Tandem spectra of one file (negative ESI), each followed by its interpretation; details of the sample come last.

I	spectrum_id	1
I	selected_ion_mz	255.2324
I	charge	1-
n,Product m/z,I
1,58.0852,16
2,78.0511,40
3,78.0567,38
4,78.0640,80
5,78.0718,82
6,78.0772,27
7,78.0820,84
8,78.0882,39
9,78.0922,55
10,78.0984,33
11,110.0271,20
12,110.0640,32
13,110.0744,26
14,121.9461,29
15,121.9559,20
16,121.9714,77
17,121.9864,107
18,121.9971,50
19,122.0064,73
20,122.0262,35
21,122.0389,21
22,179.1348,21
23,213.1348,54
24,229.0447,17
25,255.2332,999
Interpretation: Tentative composition C16H31O2-. A better scan would help confirm this. Elutes at 7.7 min.

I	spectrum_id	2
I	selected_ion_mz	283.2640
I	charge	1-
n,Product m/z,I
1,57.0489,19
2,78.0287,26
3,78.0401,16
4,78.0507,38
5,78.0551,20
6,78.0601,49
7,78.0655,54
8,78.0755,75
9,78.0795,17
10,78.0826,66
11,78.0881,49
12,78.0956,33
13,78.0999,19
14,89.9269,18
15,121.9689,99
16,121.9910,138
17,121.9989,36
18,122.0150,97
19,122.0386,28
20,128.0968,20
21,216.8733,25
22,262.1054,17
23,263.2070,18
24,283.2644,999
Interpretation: Composition C18H35O2-; not identified further. Elutes at 5.2 min.

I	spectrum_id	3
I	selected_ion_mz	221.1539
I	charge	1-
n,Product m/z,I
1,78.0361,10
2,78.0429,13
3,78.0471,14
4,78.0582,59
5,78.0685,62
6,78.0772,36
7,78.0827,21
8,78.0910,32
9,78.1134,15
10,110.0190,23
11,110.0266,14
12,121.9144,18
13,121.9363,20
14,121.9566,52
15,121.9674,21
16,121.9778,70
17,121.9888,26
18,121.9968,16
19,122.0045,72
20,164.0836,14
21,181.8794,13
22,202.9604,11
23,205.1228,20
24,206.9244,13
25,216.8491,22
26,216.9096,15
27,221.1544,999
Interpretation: Composition C14H21O2-; not identified further. Possibly formed in the source. Elutes at 2.8 min.

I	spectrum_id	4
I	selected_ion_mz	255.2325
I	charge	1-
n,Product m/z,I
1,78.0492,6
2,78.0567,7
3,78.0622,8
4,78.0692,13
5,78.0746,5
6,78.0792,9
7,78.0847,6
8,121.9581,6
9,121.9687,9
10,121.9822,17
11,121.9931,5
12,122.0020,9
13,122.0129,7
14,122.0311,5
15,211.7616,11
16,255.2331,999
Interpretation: Tentative composition C16H31O2-. A better scan would help confirm this. Elutes at 2.6 min.

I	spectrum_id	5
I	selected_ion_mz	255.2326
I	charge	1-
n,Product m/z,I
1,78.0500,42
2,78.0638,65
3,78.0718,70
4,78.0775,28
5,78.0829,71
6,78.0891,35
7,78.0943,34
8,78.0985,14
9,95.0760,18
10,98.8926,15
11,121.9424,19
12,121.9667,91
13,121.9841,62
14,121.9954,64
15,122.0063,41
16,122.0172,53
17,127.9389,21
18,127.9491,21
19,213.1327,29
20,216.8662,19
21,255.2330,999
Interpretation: Tentative composition C16H31O2-. A better scan would help confirm this. Elutes at 6.4 min.

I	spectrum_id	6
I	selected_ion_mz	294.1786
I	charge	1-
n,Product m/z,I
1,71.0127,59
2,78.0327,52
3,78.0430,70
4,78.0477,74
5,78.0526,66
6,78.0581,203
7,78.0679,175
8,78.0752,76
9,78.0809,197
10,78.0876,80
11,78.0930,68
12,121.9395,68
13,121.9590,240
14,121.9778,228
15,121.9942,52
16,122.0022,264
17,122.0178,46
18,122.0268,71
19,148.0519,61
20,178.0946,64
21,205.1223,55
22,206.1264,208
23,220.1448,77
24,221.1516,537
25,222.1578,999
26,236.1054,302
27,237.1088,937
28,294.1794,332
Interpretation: Composition C17H25O4-; not identified further. What was isolated is the M+1 isotope of that ion. Elutes at 2.7 min.

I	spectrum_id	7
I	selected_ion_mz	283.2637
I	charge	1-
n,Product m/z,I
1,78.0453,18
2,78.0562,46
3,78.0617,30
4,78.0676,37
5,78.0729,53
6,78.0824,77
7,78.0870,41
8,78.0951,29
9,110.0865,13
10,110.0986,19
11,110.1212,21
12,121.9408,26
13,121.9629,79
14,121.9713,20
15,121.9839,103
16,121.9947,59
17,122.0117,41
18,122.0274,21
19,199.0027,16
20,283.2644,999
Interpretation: Tentative composition C18H35O2-. Elutes at 3.9 min.

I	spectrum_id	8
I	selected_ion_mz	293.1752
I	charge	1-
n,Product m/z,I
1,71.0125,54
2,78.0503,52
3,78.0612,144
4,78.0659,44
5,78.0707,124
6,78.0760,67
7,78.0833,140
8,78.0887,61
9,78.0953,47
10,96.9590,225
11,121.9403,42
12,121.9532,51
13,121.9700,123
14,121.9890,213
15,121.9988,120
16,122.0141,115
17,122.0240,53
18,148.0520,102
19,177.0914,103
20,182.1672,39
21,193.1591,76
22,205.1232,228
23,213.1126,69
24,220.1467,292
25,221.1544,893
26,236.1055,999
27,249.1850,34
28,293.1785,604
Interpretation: Composition C17H25O4-; not identified further. Elutes at 2.6 min.

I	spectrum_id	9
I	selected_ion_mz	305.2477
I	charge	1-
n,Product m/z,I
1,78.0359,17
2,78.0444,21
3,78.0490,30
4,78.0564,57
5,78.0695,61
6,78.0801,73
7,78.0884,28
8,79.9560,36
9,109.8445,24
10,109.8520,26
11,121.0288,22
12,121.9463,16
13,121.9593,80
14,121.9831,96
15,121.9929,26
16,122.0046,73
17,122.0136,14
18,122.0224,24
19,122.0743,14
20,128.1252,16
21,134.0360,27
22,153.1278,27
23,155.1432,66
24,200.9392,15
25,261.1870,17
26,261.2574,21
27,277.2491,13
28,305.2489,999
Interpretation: Tentative composition C20H33O2-. Elutes at 2.7 min.

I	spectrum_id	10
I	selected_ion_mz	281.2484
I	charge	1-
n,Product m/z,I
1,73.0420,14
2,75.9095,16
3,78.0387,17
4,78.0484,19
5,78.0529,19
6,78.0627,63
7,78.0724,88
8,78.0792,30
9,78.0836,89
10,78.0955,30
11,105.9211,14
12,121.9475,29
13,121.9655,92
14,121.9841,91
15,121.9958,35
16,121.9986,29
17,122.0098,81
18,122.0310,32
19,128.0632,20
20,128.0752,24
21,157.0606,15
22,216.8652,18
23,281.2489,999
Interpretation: Tentative composition C18H33O2-. Elutes at 4.8 min.

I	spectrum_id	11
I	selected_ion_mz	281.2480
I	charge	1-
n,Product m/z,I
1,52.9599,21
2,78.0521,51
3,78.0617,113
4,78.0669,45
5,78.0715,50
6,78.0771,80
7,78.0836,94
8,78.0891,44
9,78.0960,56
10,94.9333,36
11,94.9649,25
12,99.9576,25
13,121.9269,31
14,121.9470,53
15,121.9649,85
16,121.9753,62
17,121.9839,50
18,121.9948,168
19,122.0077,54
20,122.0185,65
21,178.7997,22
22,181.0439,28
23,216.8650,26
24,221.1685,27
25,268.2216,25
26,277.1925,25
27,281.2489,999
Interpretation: Tentative composition C18H33O2-. Elutes at 7.6 min.

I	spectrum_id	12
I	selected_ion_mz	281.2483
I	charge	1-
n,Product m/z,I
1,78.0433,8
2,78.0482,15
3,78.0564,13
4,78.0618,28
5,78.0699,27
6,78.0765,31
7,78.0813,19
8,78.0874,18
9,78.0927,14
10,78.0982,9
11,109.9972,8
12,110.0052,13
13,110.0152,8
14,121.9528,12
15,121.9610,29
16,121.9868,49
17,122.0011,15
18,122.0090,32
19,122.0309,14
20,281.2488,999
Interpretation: Tentative composition C18H33O2-. Elutes at 3.5 min.

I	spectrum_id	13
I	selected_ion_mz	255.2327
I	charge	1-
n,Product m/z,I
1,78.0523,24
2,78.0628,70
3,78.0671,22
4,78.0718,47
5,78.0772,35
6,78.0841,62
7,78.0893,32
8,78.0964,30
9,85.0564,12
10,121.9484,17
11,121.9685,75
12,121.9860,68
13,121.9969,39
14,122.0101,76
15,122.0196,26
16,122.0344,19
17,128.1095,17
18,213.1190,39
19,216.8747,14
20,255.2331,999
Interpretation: Tentative composition C16H31O2-. Elutes at 5.2 min.

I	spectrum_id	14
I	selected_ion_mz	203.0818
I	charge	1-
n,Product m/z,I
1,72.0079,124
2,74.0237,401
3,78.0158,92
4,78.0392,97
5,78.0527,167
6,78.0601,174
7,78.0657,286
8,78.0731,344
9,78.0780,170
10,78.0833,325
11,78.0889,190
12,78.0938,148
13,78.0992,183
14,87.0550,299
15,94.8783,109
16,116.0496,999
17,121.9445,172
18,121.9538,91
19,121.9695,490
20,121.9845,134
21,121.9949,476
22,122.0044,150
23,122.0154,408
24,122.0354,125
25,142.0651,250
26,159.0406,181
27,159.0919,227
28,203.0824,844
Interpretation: Tentative composition C11H11N2O2-. Elutes at 8.1 min.

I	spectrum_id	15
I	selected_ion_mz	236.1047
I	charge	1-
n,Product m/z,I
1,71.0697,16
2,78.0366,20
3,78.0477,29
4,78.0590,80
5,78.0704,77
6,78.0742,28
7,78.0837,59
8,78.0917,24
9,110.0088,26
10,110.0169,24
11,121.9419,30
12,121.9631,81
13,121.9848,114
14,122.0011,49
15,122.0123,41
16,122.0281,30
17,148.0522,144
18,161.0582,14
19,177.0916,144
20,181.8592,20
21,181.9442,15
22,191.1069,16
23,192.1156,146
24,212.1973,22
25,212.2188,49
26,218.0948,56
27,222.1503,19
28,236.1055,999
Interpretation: Mass differences fit H2O to 218.0948, CO2 to 192.1156. Elutes at 2.7 min.

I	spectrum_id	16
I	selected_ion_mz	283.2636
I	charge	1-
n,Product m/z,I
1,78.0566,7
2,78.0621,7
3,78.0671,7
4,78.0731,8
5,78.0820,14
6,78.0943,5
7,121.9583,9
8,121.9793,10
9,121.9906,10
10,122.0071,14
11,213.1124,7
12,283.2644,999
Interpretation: Tentative composition C18H35O2-. Elutes at 2.7 min.

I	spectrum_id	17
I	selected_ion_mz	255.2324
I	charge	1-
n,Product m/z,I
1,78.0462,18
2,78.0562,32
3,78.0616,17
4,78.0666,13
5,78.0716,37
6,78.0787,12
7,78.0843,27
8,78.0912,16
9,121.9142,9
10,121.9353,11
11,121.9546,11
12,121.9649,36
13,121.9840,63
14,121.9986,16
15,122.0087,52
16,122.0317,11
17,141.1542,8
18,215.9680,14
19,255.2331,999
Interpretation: Tentative composition C16H31O2-. Elutes at 3.9 min.

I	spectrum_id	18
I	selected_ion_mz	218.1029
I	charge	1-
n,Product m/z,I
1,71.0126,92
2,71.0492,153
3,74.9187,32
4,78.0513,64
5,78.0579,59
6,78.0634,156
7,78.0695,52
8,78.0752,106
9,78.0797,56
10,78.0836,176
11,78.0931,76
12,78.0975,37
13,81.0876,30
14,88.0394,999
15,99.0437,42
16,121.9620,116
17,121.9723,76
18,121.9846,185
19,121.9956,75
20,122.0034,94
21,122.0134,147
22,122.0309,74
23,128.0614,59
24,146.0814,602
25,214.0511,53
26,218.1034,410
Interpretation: Likely pantothenic acid, CC(C)(CO)C(O)C(=O)NCCC(=O)O (C9H17NO5, [M-H]-). Elutes at 6.1 min.

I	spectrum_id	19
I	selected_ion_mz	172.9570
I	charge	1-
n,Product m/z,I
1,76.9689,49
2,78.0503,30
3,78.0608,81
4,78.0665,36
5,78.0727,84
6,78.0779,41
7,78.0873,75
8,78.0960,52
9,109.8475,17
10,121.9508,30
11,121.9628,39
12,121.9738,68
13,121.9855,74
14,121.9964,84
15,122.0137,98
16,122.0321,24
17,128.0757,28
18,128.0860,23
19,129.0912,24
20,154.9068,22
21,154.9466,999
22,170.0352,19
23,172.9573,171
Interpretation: Likely inorganic or metal-containing ion. A better scan would help confirm this. Confidence 0.78. Elutes at 8.6 min.

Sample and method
Organism: Mus musculus
MS platform: Thermo Q Exactive HF hybrid Orbitrap
Treatment: DON (6-diazo-5-oxo-L-norleucine)
Material: cultured cells
Sample metadata: chromatography: HILIC; SeQuant ZIC- pHILIC (150 x 2.1mm, 5um)
Study: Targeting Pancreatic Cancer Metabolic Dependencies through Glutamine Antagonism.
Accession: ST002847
